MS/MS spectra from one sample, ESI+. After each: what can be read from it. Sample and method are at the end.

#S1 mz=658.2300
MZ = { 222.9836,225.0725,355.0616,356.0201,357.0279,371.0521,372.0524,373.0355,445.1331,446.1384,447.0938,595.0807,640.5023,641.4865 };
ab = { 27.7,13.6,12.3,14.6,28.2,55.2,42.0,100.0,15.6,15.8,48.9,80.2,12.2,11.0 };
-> Ion formula probably C31H38Cl2N7O5+. Confidence 0.61. RT 30.6 min.
Assigned peaks: 222.9836: C10H5Cl2N2+; 225.0725: C7H9N6O3+

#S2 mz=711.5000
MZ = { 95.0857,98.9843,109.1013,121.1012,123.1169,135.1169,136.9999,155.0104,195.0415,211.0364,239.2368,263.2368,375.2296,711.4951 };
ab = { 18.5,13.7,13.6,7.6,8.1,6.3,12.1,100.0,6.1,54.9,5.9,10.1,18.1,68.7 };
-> Low-mass fragments fit 135.1169 C10H15+, 123.1169 C9H15+, 121.1012 C9H13+, 109.1013 C8H13+, 95.0857 C7H11+. Ranked ion formulas (unconfirmed): C38H72NaO10+ 0.18. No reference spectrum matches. RT 39.8 min.

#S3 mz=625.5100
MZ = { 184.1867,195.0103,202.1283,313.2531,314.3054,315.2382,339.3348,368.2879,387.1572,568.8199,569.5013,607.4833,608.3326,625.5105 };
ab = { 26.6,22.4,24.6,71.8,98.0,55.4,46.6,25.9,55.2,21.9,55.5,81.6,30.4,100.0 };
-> Ion formula probably C41H67O4+. What was isolated is the M+2 isotope of that ion. RT 39.6 min.

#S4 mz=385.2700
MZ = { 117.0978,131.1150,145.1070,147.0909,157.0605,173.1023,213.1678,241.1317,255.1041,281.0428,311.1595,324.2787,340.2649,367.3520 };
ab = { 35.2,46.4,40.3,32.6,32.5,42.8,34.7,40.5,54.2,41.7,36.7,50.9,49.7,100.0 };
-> Low-mass fragments fit 157.0605 C6H9N2O3+. No confident formula. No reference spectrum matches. RT 30.7 min.

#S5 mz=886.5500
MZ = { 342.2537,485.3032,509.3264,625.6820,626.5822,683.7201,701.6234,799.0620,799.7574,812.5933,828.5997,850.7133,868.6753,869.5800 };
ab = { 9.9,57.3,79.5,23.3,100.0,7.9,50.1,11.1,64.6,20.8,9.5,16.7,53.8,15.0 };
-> Ion formula probably C47H82O13P+. What was isolated is the M+1 isotope of that ion. RT 32.2 min.

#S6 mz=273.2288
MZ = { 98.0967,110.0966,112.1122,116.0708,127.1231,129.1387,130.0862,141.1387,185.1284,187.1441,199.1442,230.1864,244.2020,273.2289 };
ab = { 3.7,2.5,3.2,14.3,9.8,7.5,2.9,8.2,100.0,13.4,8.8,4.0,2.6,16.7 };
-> Ion C13H29N4O2+, likely [M+H]+ of C13H28N4O2; structure open. Confidence 0.70. RT 18.3 min.
Assigned peaks: 116.0708: C5H10NO2+; 127.1231: C7H15N2+; 129.1387: C7H17N2+; 141.1387: C8H17N2+; 185.1284: C9H17N2O2+; 187.1441: C9H19N2O2+; 199.1442: C10H19N2O2+; 230.1864: C11H24N3O2+; 273.2289: C13H29N4O2+ precursor

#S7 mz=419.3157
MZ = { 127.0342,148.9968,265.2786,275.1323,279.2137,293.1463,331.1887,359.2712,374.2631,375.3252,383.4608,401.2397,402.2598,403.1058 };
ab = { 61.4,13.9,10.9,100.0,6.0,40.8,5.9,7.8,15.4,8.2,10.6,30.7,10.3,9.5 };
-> Ion formula probably C26H43O4+. Some main peaks are unassigned, so the spectrum may be mixed. RT 27.5 min.

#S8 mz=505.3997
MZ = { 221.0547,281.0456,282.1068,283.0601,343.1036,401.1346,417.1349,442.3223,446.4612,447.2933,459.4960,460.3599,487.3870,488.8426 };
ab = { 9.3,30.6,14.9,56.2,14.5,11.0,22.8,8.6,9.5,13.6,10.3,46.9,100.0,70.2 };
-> Ion formula probably C30H53N2O4+. This scan alone may not settle the call. Some main peaks are unassigned, so the spectrum may be mixed. RT 40.5 min.

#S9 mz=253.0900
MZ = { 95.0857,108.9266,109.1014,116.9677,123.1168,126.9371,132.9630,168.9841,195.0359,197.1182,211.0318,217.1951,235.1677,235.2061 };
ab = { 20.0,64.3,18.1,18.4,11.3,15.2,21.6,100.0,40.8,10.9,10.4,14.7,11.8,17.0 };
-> Low-mass fragments fit 123.1168 C9H15+, 109.1014 C8H13+, 95.0857 C7H11+. No confident formula. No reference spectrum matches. RT 15.0 min.

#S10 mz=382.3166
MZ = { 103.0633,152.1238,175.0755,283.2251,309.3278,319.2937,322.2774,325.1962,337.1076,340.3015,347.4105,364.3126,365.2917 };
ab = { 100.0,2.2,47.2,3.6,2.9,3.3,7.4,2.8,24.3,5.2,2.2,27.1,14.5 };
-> Neutral losses: NH3 to 365.2917. No confident formula. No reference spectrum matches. RT 33.1 min.

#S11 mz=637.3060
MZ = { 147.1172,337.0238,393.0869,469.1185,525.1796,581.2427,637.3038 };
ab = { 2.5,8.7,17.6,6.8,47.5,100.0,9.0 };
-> Neutral losses: C4H8 to 581.2427. Ranked ion formulas (unconfirmed): C29H49O15+ 0.82. If right, neutral C29H48O15, [M+H]+. Under C29H49O15+: fragments: 581.2427 C25H41O15+, 525.1796 C21H33O15+, 469.1185 C17H25O15+, 393.0869 C11H21O15+, 337.0238 C7H13O15+. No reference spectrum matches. RT 39.5 min.

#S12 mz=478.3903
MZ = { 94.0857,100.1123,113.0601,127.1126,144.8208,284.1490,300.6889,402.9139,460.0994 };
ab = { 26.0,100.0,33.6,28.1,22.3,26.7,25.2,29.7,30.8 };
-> Low-mass fragments fit 127.1126 C8H15O+, 113.0601 C6H9O2+, 100.1123 C6H14N+. No confident formula. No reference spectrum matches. RT 37.0 min.

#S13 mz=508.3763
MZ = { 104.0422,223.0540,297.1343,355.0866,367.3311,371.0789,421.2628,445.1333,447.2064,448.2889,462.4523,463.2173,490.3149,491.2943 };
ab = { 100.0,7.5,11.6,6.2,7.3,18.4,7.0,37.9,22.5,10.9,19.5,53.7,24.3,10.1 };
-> Ion formula probably C26H55NO6P+. Some main peaks are unassigned, so the spectrum may be mixed. RT 21.4 min.

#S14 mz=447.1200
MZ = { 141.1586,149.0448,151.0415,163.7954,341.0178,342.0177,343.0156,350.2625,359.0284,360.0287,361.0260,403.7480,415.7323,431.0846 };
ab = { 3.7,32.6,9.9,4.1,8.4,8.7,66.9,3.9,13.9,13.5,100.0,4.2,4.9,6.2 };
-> No confident formula. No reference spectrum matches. RT 35.3 min.

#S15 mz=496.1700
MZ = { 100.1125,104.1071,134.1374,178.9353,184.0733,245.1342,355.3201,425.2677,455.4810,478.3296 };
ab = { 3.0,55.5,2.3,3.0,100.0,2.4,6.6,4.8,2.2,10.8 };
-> Low-mass fragments fit 104.1071 C5H14NO+. Often a marker: 104.1071 (choline); isomers are possible. Ranked ion formulas (unconfirmed): C21H32NNaO9P+ 0.12. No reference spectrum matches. RT 25.4 min.

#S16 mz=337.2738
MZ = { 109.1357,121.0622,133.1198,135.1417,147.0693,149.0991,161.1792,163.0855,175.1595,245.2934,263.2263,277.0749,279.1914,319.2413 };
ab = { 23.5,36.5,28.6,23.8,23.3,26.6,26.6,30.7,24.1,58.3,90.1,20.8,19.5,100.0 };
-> Ion formula probably C21H37O3+. Some main peaks are unassigned, so the spectrum may be mixed. RT 39.8 min.

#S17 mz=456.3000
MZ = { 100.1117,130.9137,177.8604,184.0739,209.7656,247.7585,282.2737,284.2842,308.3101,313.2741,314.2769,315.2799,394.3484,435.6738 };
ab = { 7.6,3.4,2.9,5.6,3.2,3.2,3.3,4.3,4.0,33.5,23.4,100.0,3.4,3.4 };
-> Neutral losses: C2H8NO4P to 315.2799. Low-mass fragments fit 100.1117 C6H14N+. No confident formula. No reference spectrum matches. RT 18.3 min.

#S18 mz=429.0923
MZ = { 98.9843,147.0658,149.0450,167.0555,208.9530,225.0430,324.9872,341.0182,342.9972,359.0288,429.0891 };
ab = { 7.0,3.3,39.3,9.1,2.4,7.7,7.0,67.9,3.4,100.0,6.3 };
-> Reads as siloxane background ion. Confidence 0.95. RT 26.5 min.

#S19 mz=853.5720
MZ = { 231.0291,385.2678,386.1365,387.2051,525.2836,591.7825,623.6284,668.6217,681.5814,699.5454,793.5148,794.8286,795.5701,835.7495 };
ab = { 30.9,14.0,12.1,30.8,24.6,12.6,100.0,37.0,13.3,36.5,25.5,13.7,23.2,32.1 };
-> Ion formula probably C46H82N2O10P+. Another ion of the same compound would help confirm this. RT 40.3 min.

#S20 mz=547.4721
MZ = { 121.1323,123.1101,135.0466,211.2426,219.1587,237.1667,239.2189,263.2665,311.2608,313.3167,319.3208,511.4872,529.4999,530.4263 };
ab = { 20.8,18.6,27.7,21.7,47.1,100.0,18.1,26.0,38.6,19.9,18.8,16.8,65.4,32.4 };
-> The ion is C35H63O4+. This scan alone may not settle the call. RT 36.0 min.

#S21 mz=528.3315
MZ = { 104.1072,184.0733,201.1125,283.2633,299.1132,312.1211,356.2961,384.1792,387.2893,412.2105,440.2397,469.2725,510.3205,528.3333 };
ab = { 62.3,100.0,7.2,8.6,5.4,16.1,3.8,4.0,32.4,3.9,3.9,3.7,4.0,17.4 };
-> Low-mass fragments fit 104.1072 C5H14NO+. Often a marker: 104.1072 (choline); isomers are possible. Ranked ion formulas (unconfirmed): C24H51NO9P+ 0.48. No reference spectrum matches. RT 17.8 min.

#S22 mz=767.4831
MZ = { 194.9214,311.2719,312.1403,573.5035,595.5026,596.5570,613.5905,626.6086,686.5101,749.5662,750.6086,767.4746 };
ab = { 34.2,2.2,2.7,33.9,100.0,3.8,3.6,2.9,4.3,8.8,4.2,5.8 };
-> Ion formula probably C40H73NaO10P+. Another ion of the same compound would help confirm this. RT 37.8 min.

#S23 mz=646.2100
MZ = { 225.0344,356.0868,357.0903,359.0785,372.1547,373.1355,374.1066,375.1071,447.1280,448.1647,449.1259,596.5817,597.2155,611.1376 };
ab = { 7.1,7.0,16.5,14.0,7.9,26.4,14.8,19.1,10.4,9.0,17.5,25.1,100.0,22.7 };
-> Ranked ion formulas (unconfirmed): C29H37NNaO14+ 0.12. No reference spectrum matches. RT 39.1 min.

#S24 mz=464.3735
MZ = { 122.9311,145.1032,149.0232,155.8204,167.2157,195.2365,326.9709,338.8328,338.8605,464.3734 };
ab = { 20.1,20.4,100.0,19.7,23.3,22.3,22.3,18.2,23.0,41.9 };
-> The ion is C28H50NO4+. Some main peaks are unassigned, so the spectrum may be mixed. RT 36.5 min.

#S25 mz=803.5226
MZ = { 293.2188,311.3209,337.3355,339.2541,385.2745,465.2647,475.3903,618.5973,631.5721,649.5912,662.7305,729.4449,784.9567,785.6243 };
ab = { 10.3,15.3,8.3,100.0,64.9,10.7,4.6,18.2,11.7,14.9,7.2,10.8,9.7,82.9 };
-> Ion formula probably C46H76O9P+. Another ion of the same compound would help confirm this. Confidence 0.52. RT 37.9 min.
Assigned peaks: 339.2541: C20H35O4+; 385.2745: C25H37O3+; 465.2647: C29H37O5+; 475.3903: C27H56O4P+

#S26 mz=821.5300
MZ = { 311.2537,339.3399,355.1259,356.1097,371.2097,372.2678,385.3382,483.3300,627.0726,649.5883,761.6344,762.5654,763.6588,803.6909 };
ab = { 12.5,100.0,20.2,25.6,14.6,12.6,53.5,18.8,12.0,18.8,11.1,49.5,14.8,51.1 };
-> Ion formula probably C46H78O10P+. Another ion of the same compound would help confirm this. Some main peaks are unassigned, so the spectrum may be mixed. RT 37.1 min.

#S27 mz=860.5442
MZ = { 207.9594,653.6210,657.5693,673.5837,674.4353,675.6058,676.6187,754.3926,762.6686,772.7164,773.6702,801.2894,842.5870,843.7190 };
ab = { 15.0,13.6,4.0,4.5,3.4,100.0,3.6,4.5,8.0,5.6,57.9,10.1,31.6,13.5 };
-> Ion formula probably C48H79NO10P+. RT 32.9 min.

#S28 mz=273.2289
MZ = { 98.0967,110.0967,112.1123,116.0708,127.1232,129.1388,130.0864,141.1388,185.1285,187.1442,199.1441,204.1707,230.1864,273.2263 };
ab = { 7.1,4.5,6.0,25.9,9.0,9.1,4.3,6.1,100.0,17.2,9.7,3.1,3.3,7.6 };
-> Ion C13H29N4O2+, likely [M+H]+ of C13H28N4O2; structure open. Confidence 0.70. RT 21.0 min.
Assigned peaks: 98.0967: C6H12N+; 110.0967: C7H12N+; 112.1123: C7H14N+; 116.0708: C5H10NO2+; 127.1232: C7H15N2+; 129.1388: C7H17N2+; 130.0864: C6H12NO2+; 141.1388: C8H17N2+; 185.1285: C9H17N2O2+; 187.1442: C9H19N2O2+; 199.1441: C10H19N2O2+; 273.2263: C13H29N4O2+ precursor

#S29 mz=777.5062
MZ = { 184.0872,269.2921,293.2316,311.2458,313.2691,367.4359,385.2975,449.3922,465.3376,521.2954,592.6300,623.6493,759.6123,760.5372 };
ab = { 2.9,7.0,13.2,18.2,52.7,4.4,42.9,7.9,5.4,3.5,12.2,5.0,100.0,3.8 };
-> Ion formula probably C44H74O9P+. This scan alone may not settle the call. Some main peaks are unassigned, so the spectrum may be mixed. RT 37.5 min.

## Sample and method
Sample origin: Mus musculus
MS platform: LTQ Orbitrap Velos
Material: lung
Method: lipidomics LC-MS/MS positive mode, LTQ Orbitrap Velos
Time: 7 days
Data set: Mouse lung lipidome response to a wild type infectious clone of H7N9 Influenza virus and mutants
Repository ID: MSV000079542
